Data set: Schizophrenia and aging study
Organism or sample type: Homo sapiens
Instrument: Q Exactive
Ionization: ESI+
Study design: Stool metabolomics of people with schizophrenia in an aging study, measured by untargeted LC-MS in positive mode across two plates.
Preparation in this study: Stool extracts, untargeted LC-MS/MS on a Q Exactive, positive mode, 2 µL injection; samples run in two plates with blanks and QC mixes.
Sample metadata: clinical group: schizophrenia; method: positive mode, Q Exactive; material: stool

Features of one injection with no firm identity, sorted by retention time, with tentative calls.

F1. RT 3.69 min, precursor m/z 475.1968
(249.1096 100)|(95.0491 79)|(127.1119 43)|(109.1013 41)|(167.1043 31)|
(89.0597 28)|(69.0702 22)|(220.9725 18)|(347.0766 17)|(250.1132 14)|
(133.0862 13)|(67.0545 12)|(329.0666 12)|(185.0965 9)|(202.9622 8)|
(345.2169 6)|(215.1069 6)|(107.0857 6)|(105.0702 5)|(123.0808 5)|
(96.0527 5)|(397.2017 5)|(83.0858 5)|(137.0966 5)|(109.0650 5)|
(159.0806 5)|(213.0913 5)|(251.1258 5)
Ion formula probably C20H36NaO9S+. Estimated probability 0.76.

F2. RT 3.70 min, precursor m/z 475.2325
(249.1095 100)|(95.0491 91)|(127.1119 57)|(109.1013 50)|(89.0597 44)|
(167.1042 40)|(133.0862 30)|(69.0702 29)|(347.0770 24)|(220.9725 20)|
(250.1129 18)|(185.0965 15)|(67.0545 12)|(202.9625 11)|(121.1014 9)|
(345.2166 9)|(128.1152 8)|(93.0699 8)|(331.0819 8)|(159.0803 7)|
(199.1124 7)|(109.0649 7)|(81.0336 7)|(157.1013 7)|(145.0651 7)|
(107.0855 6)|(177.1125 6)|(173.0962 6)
Ion formula probably C26H35O8+. Estimated probability 0.60.

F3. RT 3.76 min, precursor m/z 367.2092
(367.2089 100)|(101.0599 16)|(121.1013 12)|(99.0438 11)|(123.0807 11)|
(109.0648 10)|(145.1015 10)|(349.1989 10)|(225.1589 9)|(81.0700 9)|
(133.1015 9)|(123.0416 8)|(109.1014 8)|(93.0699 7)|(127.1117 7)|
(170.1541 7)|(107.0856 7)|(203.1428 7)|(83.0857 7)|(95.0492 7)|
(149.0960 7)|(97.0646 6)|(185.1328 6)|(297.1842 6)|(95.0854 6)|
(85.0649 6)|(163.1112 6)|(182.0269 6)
Neutral losses: H2O to 349.1989. Ion formula probably C18H32NaO6+. Another ion of the same compound would help confirm this. Estimated probability 0.60.
